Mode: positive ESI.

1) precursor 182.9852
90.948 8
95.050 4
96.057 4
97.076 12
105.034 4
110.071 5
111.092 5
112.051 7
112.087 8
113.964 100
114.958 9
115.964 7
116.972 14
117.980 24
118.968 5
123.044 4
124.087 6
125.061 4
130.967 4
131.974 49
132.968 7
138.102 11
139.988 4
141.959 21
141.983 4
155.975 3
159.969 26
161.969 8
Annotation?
Reads as inorganic or metal-containing ion. Confidence 0.80. tR 6.4 min.

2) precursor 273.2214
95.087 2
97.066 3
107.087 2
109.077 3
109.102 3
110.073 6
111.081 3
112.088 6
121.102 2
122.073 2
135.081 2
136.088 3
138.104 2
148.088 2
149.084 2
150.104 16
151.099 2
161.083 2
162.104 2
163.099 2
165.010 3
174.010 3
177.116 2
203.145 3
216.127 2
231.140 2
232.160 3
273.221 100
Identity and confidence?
Ion formula probably C19H29O+. This scan alone may not settle the call. Confidence 0.84. tR 6.5 min.
Peaks:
- 273.221 = precursor
- 162.104 = C11H14O+•
- 150.104 = C10H14O+•
- 148.088 = C10H12O+•
- 136.088 = C9H12O+•
- 135.081 = C9H11O+ loss of C10H18
- 122.073 = C8H10O+•
- 121.102 = C9H13+ loss of C10H16O
- 111.081 = C7H11O+ loss of C12H18
- 109.102 = C8H13+ loss of C11H16O
- 107.087 = C8H11+ loss of C11H18O
- 97.066 = C6H9O+ loss of C13H20
- 95.087 = C7H11+ loss of C12H18O

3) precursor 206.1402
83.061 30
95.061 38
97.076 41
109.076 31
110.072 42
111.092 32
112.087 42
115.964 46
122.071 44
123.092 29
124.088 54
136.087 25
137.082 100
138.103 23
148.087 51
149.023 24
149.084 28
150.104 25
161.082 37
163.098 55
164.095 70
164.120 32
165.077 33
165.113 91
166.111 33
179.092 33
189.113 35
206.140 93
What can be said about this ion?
Ion formula probably C10H16N5+. Confidence 0.68. tR 6.5 min.
Peaks:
- 206.140 = precursor
- 189.113 = C10H13N4+ loss of NH3
- 165.113 = C8H13N4+ loss of C2H3N
- 163.098 = C8H11N4+ loss of C2H5N
- 161.082 = C8H9N4+ loss of C2H7N
- 148.087 = C8H10N3+ loss of C2H6N2
- 138.103 = C7H12N3+ loss of C3H4N2
- 137.082 = C6H9N4+ loss of C4H7N
- 136.087 = C7H10N3+ loss of C3H6N2
- 123.092 = C7H11N2+ loss of C3H5N3
- 122.071 = C6H8N3+ loss of C4H8N2
- 112.087 = C5H10N3+ loss of C5H6N2
- 111.092 = C6H11N2+ loss of C4H5N3
- 110.072 = C5H8N3+ loss of C5H8N2
- 109.076 = C6H9N2+ loss of C4H7N3
- 97.076 = C5H9N2+ loss of C5H7N3
- 95.061 = C5H7N2+ loss of C5H9N3
- 83.061 = C4H7N2+ loss of C6H9N3

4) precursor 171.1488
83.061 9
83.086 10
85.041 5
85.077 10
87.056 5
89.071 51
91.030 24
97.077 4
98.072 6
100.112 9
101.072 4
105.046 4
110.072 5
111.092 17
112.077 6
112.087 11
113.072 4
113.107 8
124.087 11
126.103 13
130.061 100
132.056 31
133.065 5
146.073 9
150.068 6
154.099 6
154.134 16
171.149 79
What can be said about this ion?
Ion formula probably C9H19N2O+. This scan alone may not settle the call. tR 6.5 min.

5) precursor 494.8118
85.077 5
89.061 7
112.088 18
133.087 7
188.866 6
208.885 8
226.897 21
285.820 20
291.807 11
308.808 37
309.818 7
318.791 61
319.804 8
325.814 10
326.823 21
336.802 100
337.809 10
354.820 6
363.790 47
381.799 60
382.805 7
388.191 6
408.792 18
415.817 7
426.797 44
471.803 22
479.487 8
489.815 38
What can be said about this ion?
Reads as inorganic or metal-containing ion. Confidence 0.80. tR 6.5 min.

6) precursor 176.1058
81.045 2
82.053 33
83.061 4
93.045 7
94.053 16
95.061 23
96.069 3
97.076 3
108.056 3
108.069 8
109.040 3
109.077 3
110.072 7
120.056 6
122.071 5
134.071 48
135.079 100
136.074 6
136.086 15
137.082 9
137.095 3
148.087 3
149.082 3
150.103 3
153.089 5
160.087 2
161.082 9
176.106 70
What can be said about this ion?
Low-mass fragments fit 134.071 C7H8N3+, 120.056 C6H6N3+, 110.072 C5H8N3+. tR 6.5 min.

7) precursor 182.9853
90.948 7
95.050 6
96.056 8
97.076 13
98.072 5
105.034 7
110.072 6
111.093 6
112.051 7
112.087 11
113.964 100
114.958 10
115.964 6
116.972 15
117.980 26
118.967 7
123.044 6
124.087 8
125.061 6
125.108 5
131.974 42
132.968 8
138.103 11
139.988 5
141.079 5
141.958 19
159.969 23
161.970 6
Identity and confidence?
Reads as inorganic or metal-containing ion. Confidence 0.80. tR 6.5 min.

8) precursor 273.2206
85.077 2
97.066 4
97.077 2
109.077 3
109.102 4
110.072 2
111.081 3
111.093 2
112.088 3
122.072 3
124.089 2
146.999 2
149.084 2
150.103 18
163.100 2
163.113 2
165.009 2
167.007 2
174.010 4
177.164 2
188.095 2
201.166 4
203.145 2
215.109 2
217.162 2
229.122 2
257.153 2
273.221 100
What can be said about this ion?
Ion formula probably C19H29O+. This scan alone may not settle the call. tR 6.6 min.

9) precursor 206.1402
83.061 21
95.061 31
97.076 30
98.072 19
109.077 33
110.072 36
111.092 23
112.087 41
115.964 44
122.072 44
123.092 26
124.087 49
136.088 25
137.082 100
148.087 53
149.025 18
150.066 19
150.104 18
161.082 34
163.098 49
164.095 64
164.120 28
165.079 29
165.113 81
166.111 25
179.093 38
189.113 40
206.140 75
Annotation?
Ion formula probably C10H16N5+. Confidence 0.68. tR 6.6 min.
Peaks:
- 206.140 = precursor
- 189.113 = C10H13N4+ loss of NH3
- 165.113 = C8H13N4+ loss of C2H3N
- 163.098 = C8H11N4+ loss of C2H5N
- 161.082 = C8H9N4+ loss of C2H7N
- 148.087 = C8H10N3+ loss of C2H6N2
- 137.082 = C6H9N4+ loss of C4H7N
- 124.087 = C6H10N3+ loss of C4H6N2
- 123.092 = C7H11N2+ loss of C3H5N3
- 122.072 = C6H8N3+ loss of C4H8N2
- 112.087 = C5H10N3+ loss of C5H6N2
- 111.092 = C6H11N2+ loss of C4H5N3
- 110.072 = C5H8N3+ loss of C5H8N2
- 98.072 = C4H8N3+ loss of C6H8N2
- 97.076 = C5H9N2+ loss of C5H7N3
- 95.061 = C5H7N2+ loss of C5H9N3
- 83.061 = C4H7N2+ loss of C6H9N3

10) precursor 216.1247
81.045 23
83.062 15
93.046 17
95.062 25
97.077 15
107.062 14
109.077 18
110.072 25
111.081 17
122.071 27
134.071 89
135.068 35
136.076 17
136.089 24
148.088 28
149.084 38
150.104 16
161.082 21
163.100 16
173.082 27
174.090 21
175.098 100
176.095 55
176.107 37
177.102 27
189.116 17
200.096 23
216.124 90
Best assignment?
Ion formula probably C11H14N5+. The call may need more than this one scan. tR 6.6 min.

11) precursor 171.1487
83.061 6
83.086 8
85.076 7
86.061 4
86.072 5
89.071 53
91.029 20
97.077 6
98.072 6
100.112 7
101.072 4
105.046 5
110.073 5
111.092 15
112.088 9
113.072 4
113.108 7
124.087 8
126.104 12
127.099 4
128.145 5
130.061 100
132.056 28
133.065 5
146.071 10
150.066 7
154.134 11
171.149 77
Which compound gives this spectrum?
Ion formula probably C9H19N2O+. This scan alone may not settle the call. tR 6.6 min.

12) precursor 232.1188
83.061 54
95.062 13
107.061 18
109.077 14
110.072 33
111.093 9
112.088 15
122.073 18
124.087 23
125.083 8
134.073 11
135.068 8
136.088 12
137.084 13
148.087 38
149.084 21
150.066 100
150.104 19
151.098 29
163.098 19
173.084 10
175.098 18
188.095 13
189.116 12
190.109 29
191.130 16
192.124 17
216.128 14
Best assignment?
Ion formula probably C11H14N5O+. This ion alone may not settle the call. Confidence 0.86. tR 6.6 min.
Peaks:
- 190.109 = C9H12N5+ loss of C2H2O
- 175.098 = C9H11N4+ loss of C2H3NO
- 163.098 = C8H11N4+ loss of C3H3NO
- 151.098 = C7H11N4+ loss of C4H3NO
- 150.066 = C7H8N3O+ loss of C4H6N2
- 149.084 = C9H11NO+•
- 148.087 = C8H10N3+ loss of C3H4N2O
- 137.084 = C8H11NO+•
- 135.068 = C6H7N4+ loss of C5H7NO
- 125.083 = C5H9N4+ loss of C6H5NO
- 124.087 = C6H10N3+ loss of C5H4N2O
- 122.073 = C8H10O+•
- 111.093 = C6H11N2+ loss of C5H3N3O
- 110.072 = C5H8N3+ loss of C6H6N2O
- 107.061 = C6H7N2+ loss of C5H7N3O
- 95.062 = C5H7N2+ loss of C6H7N3O
- 83.061 = C4H7N2+ loss of C7H7N3O

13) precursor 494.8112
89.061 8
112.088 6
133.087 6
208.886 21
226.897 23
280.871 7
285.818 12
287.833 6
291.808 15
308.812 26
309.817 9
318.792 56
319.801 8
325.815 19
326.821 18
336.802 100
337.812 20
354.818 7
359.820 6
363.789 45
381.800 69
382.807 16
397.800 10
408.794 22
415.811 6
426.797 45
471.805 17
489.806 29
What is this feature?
Reads as inorganic or metal-containing ion. Confidence 0.80. tR 6.6 min.

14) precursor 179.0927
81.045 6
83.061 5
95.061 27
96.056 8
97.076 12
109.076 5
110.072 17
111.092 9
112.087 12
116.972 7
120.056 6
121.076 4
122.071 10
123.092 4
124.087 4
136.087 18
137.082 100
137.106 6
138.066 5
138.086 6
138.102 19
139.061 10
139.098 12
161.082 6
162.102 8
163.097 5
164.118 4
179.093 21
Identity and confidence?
Ion C8H11N4O+, likely [M+H]+ of C8H10N4O; structure open. Confidence 0.83. tR 6.6 min.
Peaks:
- 179.093 = precursor
- 161.082 = C8H9N4+ loss of H2O
- 139.061 = C5H7N4O+ loss of C3H4
- 138.066 = C6H8N3O+ loss of C2H3N
- 137.082 = C6H9N4+ loss of C2H2O
- 136.087 = C7H10N3+ loss of HNCO
- 124.087 = C6H10N3+ loss of C2HNO
- 123.092 = C7H11N2+ loss of CN2O
- 122.071 = C6H8N3+ loss of C2H3NO
- 121.076 = C7H9N2+ loss of CH2N2O
- 120.056 = C6H6N3+ loss of C2H5NO
- 112.087 = C5H10N3+ loss of C3HNO
- 111.092 = C6H11N2+ loss of C2N2O
- 110.072 = C5H8N3+ loss of C3H3NO
- 109.076 = C6H9N2+ loss of C2H2N2O
- 97.076 = C5H9N2+ loss of C3H2N2O
- 96.056 = C4H6N3+ loss of C4H5NO
- 95.061 = C5H7N2+ loss of C3H4N2O
- 83.061 = C4H7N2+ loss of C4H4N2O
- 81.045 = C4H5N2+ loss of C4H6N2O

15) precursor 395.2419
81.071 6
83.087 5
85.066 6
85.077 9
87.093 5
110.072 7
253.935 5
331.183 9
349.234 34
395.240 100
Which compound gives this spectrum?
Ion formula probably C20H36NaO6+. This scan alone may not settle the call. tR 6.6 min.

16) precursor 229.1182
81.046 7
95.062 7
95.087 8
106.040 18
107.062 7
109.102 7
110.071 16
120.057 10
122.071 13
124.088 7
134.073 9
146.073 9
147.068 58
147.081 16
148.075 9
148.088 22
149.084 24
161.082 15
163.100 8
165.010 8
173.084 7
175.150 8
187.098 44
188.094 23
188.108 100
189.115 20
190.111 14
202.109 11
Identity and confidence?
Ion formula probably C11H13N6+. The call may need more than this one scan. tR 6.6 min.

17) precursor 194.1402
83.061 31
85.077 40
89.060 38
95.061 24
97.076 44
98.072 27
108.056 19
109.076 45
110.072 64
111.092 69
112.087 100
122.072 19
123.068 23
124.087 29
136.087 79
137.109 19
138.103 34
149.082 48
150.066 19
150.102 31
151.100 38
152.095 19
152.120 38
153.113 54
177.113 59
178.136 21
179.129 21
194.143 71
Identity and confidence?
Neutral losses: NH3 to 177.113, C3H6 to 152.095, C2H7N to 149.082. Candidate ion formulas, none certain: C9H16N5+, score 0.87. If right, neutral C9H15N5, [M+H]+. If C9H16N5+: assigned ions: 153.113 C7H13N4+, 150.102 C8H12N3+, 149.082 C7H9N4+, 138.103 C7H12N3+, 136.087 C7H10N3+, 124.087 C6H10N3+, 122.072 C6H8N3+, 112.087 C5H10N3+, 111.092 C6H11N2+, 110.072 C5H8N3+, 109.076 C6H9N2+, 108.056 C5H6N3+, 98.072 C4H8N3+, 97.076 C5H9N2+, 95.061 C5H7N2+, 85.077 C4H9N2+, 83.061 C4H7N2+. tR 6.6 min.

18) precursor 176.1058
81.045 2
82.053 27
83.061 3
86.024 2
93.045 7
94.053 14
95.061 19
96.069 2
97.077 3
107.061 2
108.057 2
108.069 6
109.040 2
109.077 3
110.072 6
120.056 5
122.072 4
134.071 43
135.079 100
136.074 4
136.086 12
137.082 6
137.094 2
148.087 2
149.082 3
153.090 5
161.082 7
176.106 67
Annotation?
Low-mass fragments fit 134.071 C7H8N3+, 110.072 C5H8N3+. tR 6.7 min.

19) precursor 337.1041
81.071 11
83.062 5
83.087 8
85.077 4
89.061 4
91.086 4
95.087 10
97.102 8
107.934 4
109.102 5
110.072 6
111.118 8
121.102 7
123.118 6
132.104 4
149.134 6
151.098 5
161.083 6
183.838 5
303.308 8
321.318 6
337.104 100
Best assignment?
Ion formula probably C18H18NaO5+. tR 6.7 min.

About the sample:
MS platform: Orbitrap (Q-Exactive)
Study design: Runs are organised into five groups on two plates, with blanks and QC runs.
Sample metadata: run type: blank
Repository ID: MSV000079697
